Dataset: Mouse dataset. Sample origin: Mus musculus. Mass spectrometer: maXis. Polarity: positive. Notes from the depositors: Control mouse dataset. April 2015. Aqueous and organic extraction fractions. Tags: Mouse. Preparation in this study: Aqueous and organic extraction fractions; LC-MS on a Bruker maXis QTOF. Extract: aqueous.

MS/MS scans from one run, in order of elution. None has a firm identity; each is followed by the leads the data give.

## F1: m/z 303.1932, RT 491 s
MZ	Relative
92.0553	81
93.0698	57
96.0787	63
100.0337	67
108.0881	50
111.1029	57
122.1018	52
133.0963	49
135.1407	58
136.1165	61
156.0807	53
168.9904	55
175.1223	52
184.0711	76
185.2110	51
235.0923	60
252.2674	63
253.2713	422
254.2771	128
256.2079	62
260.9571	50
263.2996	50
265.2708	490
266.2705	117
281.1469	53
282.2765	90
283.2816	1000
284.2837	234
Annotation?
By mass alone: 93.0698 C7H9+. No formula scored well. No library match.

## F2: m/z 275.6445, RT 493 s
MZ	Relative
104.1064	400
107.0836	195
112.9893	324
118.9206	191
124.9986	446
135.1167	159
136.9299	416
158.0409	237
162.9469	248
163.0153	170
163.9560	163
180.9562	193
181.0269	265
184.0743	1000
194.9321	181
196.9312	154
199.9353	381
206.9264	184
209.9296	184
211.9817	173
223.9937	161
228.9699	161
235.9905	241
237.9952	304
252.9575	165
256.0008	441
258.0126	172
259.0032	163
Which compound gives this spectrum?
No formula scored well. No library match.

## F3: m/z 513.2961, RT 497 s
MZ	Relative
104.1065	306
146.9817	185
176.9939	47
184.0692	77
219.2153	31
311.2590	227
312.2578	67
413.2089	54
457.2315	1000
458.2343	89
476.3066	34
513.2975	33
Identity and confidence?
Neutral losses: C4H8 to 457.2315. By mass alone: 104.1065 C5H14NO+. Often a marker: 104.1065 (choline); isomers are possible. No formula scored well. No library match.

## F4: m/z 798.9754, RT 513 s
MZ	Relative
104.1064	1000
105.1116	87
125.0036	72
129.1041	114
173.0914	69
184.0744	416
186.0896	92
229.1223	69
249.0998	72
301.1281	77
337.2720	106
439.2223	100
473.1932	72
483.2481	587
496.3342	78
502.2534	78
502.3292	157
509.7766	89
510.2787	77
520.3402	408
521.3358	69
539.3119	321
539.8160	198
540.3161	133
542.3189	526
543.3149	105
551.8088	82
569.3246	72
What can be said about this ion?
By mass alone: 173.0914 C7H13N2O3+, 104.1064 C5H14NO+. Often a marker: 104.1064 (choline); isomers are possible. No formula scored well. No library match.

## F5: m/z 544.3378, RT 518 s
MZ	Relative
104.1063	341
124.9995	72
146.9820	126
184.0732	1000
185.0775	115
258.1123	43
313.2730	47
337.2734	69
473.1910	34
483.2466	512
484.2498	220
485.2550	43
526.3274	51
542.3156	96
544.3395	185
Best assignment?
Probably LPC 20:4, C28H50NO7P, as [M+H]+.
Assigned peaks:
544.3395 precursor
526.3274 C28H49NO6P+ loss of H2O
337.2734 C21H37O3+
313.2730 C19H37O3+
258.1123 C15H16NO3+
184.0732 C5H15NO4P+
124.9995 C2H6O4P+
104.1063 C5H14NO+

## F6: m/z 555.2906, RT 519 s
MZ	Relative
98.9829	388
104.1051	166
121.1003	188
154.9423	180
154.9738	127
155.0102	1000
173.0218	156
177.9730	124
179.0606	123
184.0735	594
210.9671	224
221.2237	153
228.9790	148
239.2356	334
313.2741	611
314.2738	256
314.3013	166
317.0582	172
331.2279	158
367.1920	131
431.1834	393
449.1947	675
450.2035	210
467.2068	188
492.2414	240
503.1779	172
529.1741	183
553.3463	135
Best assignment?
By mass alone: 121.1003 C9H13+. No formula scored well. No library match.

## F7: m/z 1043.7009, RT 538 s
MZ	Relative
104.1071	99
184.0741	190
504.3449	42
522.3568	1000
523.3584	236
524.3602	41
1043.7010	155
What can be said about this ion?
Ion formula C52H105N2O14P2+; adduct and structure open. Some main peaks are unassigned, so the spectrum may be mixed.

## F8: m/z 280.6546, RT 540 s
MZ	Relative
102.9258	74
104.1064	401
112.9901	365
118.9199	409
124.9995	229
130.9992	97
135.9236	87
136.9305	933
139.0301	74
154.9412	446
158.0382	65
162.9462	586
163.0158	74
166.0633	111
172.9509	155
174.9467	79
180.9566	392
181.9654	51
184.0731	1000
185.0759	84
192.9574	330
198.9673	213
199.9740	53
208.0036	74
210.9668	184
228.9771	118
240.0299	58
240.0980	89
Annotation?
Reads as inorganic or metal-containing ion.

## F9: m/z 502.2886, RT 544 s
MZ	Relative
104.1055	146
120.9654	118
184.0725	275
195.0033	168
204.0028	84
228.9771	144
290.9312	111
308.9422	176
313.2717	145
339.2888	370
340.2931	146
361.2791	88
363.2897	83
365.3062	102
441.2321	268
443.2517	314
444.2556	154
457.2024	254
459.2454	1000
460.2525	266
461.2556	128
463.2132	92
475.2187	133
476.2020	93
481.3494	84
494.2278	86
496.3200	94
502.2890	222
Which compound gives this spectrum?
Probably LPE 18:1, C23H46NO7P, as [M+Na]+.
Assigned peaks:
502.2890 precursor
459.2454 C21H41NaO7P+ loss of C2H5N
443.2517 C21H41NaO6P+ loss of C2H5NO
339.2888 C21H39O3+
313.2717 C19H37O3+
204.0028 C4H8NNaO5P+
195.0033 C3H9NaO6P+

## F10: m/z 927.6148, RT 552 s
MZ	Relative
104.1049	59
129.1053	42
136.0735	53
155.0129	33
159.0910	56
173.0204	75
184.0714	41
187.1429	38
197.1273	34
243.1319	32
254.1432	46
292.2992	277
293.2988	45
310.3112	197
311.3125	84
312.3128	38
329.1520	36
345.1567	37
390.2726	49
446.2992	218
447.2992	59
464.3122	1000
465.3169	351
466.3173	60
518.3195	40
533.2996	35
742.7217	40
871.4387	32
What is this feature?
Ion formula probably C46H93N2O12P2+. Another ion of the same compound would help confirm this.
Assigned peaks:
446.2992 C23H45NO5P+
310.3112 C20H40NO+
292.2992 C20H38N+
173.0204 C3H10O6P+
159.0910 C10H11N2+

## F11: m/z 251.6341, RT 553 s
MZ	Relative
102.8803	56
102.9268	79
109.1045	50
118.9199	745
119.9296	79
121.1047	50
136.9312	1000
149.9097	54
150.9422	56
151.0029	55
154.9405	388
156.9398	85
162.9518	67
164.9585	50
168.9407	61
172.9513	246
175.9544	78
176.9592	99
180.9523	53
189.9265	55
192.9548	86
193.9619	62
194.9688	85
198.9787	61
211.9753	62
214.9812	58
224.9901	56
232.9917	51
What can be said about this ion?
Reads as inorganic or metal-containing ion. This scan alone may not settle the call.

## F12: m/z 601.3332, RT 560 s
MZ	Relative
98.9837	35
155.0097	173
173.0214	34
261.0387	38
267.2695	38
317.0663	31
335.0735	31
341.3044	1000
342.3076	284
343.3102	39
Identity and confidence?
Probably LPI 18:0, C27H53O12P, as [M+H]+.
Assigned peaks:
341.3044 C21H41O3+
155.0097 C3H8O5P+

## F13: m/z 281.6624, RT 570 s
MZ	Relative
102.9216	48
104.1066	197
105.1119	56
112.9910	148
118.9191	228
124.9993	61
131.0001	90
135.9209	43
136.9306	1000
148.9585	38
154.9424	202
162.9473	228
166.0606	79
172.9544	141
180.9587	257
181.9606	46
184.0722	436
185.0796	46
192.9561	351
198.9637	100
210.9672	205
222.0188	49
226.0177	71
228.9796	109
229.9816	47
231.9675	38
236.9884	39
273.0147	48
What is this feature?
Reads as inorganic or metal-containing ion.

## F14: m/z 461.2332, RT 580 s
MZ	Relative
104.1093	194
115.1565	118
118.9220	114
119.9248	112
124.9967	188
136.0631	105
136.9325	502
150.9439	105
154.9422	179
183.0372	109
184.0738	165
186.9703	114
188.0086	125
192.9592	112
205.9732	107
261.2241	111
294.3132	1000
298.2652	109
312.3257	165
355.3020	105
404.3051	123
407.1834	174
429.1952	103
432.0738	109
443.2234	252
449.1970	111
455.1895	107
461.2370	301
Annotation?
Neutral losses: H2O to 443.2234. No formula scored well. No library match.

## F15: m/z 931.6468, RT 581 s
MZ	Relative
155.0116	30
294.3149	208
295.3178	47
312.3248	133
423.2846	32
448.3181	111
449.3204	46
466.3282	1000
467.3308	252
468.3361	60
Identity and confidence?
Ion formula probably C46H97N2O12P2+.
Assigned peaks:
312.3248 C20H42NO+
294.3149 C20H40N+
